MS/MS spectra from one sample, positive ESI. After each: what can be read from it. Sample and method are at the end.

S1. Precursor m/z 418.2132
95.0867 | 4 (C7H11+)
97.0657 | 3
130.0656 | 100 (C9H8N+)
131.0689 | 12
134.0601 | 3
139.0074 | 4
152.0699 | 3
173.1339 | 4
188.1056 | 4
229.1336 | 38 (C14H17N2O+)
230.1361 | 5
271.1448 | 4
273.1606 | 6 (C16H21N2O2+)
289.1552 | 58 (C16H21N2O3+)
290.1593 | 5
299.1387 | 4
301.1541 | 36
302.1572 | 4
-> Likely formula C25H27N3O3 ([M+H]+, ion C25H28N3O3+). (p = 0.86). Eluted at 5.9 min.

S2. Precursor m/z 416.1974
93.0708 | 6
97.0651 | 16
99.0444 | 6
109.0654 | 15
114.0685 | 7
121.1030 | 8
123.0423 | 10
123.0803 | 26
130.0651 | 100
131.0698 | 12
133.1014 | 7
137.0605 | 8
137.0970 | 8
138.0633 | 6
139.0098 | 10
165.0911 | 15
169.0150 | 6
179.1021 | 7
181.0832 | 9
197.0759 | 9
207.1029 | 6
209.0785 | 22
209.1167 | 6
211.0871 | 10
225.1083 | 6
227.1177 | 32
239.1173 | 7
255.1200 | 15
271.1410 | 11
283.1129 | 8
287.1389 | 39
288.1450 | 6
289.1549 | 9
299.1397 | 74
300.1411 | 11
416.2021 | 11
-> By mass alone: 137.0970 C9H13O+, 133.1014 C10H13+, 130.0651 C9H8N+, 109.0654 C7H9O+, 99.0444 C5H7O2+, 97.0651 C6H9O+. Commonly read as 130.0651 (indole methylene), though other structures fit. Eluted at 6.0 min.

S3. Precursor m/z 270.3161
85.1003 | 1
97.0644 | 1
102.1293 | 2
111.0442 | 1
111.0827 | 2
119.0842 | 1
123.0807 | 3
137.0966 | 1
184.2064 | 3 (C12H26N+ loss of C6H14)
186.2220 | 31 (C12H28N+ loss of C6H12)
187.2267 | 6
270.3160 | 100 (precursor)
-> The ion is C18H40N+. A better scan would help confirm this. (p = 0.97). Eluted at 6.7 min.

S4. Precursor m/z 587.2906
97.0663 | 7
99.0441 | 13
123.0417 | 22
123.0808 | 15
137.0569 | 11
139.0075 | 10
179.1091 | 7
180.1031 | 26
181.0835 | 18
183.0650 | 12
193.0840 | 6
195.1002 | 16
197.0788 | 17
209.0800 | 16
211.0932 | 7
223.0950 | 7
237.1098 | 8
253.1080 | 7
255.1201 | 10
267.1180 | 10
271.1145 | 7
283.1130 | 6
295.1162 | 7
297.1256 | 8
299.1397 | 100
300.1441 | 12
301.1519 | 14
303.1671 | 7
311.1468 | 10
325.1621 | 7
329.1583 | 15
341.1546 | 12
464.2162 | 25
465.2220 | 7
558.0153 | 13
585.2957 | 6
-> By mass alone: 99.0441 C5H7O2+. Eluted at 7.1 min.

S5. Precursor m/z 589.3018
180.1022 | 26 (C10H14NO2+)
299.1412 | 7
301.1549 | 100 (C17H21N2O3+)
302.1587 | 18
303.1669 | 5 (C12H23N4O5+)
466.2344 | 19 (C26H32N3O5+)
467.2371 | 5
-> Likely formula C33H40N4O6 ([M+H]+, ion C33H41N4O6+). Class: Tetrapyrroles and derivatives. (p = 0.96). Eluted at 7.1 min.
Chance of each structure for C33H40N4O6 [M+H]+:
  C=CC1=C(C)C(Cc2[nH]c(Cc3[nH]c(CC4NC(=O)C(C)=C4C=C)c(C)c3CCC(=O)O)c(CCC(=O)O)c2C)NC1=O, p=30%
  C=CC1=C(C)C(Cc2[nH]c(Cc3[nH]c(CC4NC(=O)C(C=C)=C4C)c(C)c3CCC(=O)O)c(CCC(=O)O)c2C)NC1=O (in silico), p=3%
  other, p=67%

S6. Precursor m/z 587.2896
97.0657 | 5 (C6H9O+)
99.0451 | 5 (C5H7O2+)
111.0805 | 5 (C7H11O+)
115.0758 | 4 (C6H11O2+)
123.0419 | 16
123.0810 | 7
137.0588 | 12
180.1023 | 42 (C10H14NO2+)
181.0843 | 10
195.0999 | 8
197.0780 | 10
209.0762 | 8
211.0937 | 5 (C6H15N2O6+)
239.1271 | 5
253.1031 | 4
255.1232 | 11
271.1142 | 6
279.1198 | 4
281.1366 | 5
283.1200 | 4
297.1300 | 4
299.1393 | 100 (C17H19N2O3+)
300.1420 | 21
301.1544 | 93 (C17H21N2O3+)
302.1572 | 13
309.1332 | 5 (C16H21O6+)
311.1470 | 5
325.1638 | 6
327.1441 | 4
329.1570 | 10
341.1560 | 10
464.2167 | 13
465.2161 | 5
466.2359 | 11 (C26H32N3O5+)
467.2363 | 7
558.0165 | 12
-> Likely formula C33H38N4O6 ([M+H]+, ion C33H39N4O6+). Class: Tetrapyrroles and derivatives. A better scan would help confirm this. (p = 0.83). Eluted at 7.2 min.
Chance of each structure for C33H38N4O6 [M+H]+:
  C=CC1=C(C)C(=Cc2[nH]c(Cc3[nH]c(CC4NC(=O)C(C)=C4C=C)c(C)c3CCC(=O)O)c(CCC(=O)O)c2C)NC1=O, p=30%
  other, p=70%

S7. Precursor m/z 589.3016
124.0762 | 3
180.1022 | 43 (C10H14NO2+)
181.1058 | 5
297.1244 | 7 (C17H17N2O3+)
299.1396 | 100 (C17H19N2O3+)
300.1427 | 21
301.1512 | 4 (C12H21N4O5+)
303.1704 | 15 (C17H23N2O3+)
464.2183 | 18 (C26H30N3O5+)
465.2207 | 5
-> Tentatively C=CC1=C(C)C(Cc2[nH]c(Cc3[nH]c(C=C4NC(=O)C(C)=C4CC)c(C)c3CCC(=O)O)c(CCC(=O)O)c2C)NC1=O or a related isomer (C33H40N4O6, [M+H]+). Class: Tetrapyrroles and derivatives. (p = 0.51). Eluted at 7.3 min.

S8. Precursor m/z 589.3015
180.1020 | 42 (C10H14NO2+)
181.1052 | 5
297.1243 | 6 (C17H17N2O3+)
299.1394 | 100 (C17H19N2O3+)
300.1429 | 21
301.1512 | 5 (C12H21N4O5+)
303.1703 | 15 (C17H23N2O3+)
464.2171 | 18
465.2220 | 5
-> Tentatively C=CC1=C(C)C(Cc2[nH]c(Cc3[nH]c(C=C4NC(=O)C(C)=C4CC)c(C)c3CCC(=O)O)c(CCC(=O)O)c2C)NC1=O or a related isomer (C33H40N4O6, [M+H]+). Class: Tetrapyrroles and derivatives. (p = 0.51). Eluted at 7.4 min.

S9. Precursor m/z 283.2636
67.0552 | 23 (C5H7+)
69.0705 | 33 (C5H9+)
79.0542 | 19 (C6H7+)
81.0714 | 57
83.0501 | 23 (C5H7O+)
83.0856 | 93 (C6H11+)
85.1032 | 12
91.0541 | 15 (C7H7+)
93.0702 | 92 (C7H9+)
95.0862 | 37 (C7H11+)
97.0651 | 67 (C6H9O+)
97.1003 | 63
98.0682 | 11
105.0718 | 12
107.0860 | 76 (C8H11+)
108.0895 | 11
109.1012 | 61 (C8H13+)
111.0436 | 14
111.0806 | 45 (C7H11O+)
119.0847 | 22
121.1015 | 100 (C9H13+)
123.0808 | 41
125.0961 | 26 (C8H13O+)
127.0758 | 13 (C7H11O2+)
135.0808 | 15
135.1173 | 93 (C10H15+)
136.1216 | 13
139.1131 | 32 (C9H15O+)
149.0956 | 18
149.1329 | 60 (C11H17+)
153.1268 | 17 (C10H17O+)
161.0925 | 12
163.1480 | 25
167.1439 | 18 (C11H19O+)
247.2407 | 18
265.2530 | 11 (C18H33O+ loss of H2O)
-> Likely formula C18H34O2 ([M+H]+, ion C18H35O2+). (p = 0.84). Eluted at 7.6 min.

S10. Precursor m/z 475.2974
97.0657 | 6 (C6H9O+)
107.0870 | 3
113.0596 | 3
123.0414 | 7
123.0815 | 7
137.0577 | 3
165.0540 | 3
181.0829 | 5
197.0795 | 4
209.0780 | 4
251.0473 | 91 (C12H12O4P+)
252.0511 | 15
307.1098 | 100 (C16H20O4P+)
308.1145 | 16
363.1725 | 73 (C20H28O4P+)
364.1762 | 16
365.1825 | 4
419.2368 | 5 (C24H36O4P+ loss of C4H8)
475.2949 | 3 (precursor)
-> Likely formula C28H43O4P ([M+H]+, ion C28H44O4P+). (p = 0.88). Eluted at 8.3 min.
Chance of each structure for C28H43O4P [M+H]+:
  bis(2,4-ditert-butylphenyl) hydrogen phosphate, CC(C)(C)c1ccc(OP(=O)(O)Oc2ccc(C(C)(C)C)cc2C(C)(C)C)c(C(C)(C)C)c1, p=44%
  bis(2,6-ditert-butylphenyl) hydrogen phosphate, CC(C)(C)c1cccc(C(C)(C)C)c1OP(=O)(O)Oc1c(C(C)(C)C)cccc1C(C)(C)C, p=7%
  bis(4-tert-butylphenyl) 2-ethylhexyl phosphate, CCCCC(CC)COP(=O)(Oc1ccc(C(C)(C)C)cc1)Oc1ccc(C(C)(C)C)cc1, p=4%
  CC(C)(C)CC(C)(C)c1ccc(OP(=O)(O)Oc2ccc(C(C)(C)CC(C)(C)C)cc2)cc1, p=3%
  other, p=42%

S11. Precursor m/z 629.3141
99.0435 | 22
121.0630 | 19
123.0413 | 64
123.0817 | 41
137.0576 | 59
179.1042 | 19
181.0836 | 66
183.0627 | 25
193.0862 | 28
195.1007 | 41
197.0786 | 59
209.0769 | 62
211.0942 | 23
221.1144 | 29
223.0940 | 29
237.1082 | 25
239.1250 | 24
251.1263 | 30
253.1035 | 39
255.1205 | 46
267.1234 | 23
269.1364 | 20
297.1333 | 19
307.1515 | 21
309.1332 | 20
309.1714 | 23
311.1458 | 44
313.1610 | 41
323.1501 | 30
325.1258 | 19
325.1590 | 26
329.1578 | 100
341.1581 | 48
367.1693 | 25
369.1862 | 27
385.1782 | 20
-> No annotation. Eluted at 9.3 min.

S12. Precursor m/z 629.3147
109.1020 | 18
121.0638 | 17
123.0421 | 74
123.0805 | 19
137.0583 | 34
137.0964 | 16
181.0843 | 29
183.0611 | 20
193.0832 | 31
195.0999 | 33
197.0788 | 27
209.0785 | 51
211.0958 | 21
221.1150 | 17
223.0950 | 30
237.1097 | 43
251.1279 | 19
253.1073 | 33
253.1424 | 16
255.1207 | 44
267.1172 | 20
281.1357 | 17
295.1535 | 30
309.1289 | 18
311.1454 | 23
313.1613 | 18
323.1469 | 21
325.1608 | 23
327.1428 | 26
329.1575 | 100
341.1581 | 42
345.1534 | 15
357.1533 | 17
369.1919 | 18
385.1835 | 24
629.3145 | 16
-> By mass alone: 137.0964 C9H13O+, 109.1020 C8H13+. Eluted at 9.4 min.

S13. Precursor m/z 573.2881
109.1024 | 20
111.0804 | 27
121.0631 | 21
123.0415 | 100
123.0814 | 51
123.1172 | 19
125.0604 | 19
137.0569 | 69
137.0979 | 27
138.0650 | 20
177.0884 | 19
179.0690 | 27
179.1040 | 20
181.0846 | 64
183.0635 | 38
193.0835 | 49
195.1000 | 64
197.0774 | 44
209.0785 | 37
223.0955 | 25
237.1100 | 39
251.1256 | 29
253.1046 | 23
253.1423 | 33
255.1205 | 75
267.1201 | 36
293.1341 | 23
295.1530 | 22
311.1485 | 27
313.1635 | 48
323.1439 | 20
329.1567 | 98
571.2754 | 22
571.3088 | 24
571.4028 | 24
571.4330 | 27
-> By mass alone: 125.0604 C7H9O2+, 123.1172 C9H15+, 111.0804 C7H11O+. Eluted at 9.4 min.

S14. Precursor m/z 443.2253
95.0861 | 20 (C7H11+)
97.0649 | 35 (C6H9O+)
109.0634 | 15 (C5H10NaO+)
109.1014 | 23 (C8H13+)
111.0792 | 20 (C5H12NaO+)
121.0993 | 15
123.0422 | 100
123.0804 | 52
137.0574 | 18
137.0951 | 27
139.0752 | 27 (C8H11O2+)
151.0743 | 15 (C7H12NaO2+)
163.0733 | 14 (C8H12NaO2+)
164.0826 | 14
165.0906 | 14 (C10H13O2+)
169.0863 | 14 (C9H13O3+)
177.0889 | 21 (C9H14NaO2+)
179.1056 | 32 (C9H16NaO2+)
181.0839 | 31
183.0631 | 33 (C7H12NaO4+)
193.0853 | 18
195.1027 | 21
197.0780 | 37
209.0783 | 31
211.0953 | 16 (C9H16NaO4+)
223.0931 | 16
235.1310 | 18 (C12H20NaO3+)
237.1116 | 56
237.1470 | 17 (C12H22NaO3+)
251.1267 | 15 (C12H20NaO4+)
253.1043 | 19 (C11H18NaO5+)
255.1204 | 72
283.1140 | 15
295.1530 | 14 (C14H24NaO5+)
311.1514 | 23
441.2118 | 17
-> Likely formula C20H36O9 ([M+Na]+, ion C20H36NaO9+). (p = 0.71). Eluted at 9.5 min.

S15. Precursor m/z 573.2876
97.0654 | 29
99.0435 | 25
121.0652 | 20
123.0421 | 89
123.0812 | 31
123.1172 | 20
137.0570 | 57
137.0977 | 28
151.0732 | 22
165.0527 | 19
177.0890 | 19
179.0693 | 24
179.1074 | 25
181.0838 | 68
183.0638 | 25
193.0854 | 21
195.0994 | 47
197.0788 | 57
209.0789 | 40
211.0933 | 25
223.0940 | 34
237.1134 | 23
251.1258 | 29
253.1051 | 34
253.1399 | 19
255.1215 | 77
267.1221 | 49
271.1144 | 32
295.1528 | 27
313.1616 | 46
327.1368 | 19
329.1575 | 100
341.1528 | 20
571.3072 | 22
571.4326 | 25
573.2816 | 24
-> By mass alone: 123.1172 C9H15+, 121.0652 C8H9O+, 97.0654 C6H9O+. Eluted at 9.5 min.

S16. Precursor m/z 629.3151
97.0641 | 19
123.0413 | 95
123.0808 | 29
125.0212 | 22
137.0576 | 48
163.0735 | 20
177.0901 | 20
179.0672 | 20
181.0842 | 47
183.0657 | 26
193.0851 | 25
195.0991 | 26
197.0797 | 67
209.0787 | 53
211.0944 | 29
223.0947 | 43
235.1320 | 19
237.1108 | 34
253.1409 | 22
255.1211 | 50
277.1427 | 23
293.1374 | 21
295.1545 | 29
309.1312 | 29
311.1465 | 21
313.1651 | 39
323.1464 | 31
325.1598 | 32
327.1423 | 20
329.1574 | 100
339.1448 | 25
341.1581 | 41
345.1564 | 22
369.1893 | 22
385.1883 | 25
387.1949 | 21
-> Not annotated. Eluted at 9.6 min.

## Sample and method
Study organism: Homo sapiens
Instrument: maXis
Method: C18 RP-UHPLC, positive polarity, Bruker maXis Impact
Extract: ethanol
Project: CIAO C18-LC-MS/MS Positive Polarity
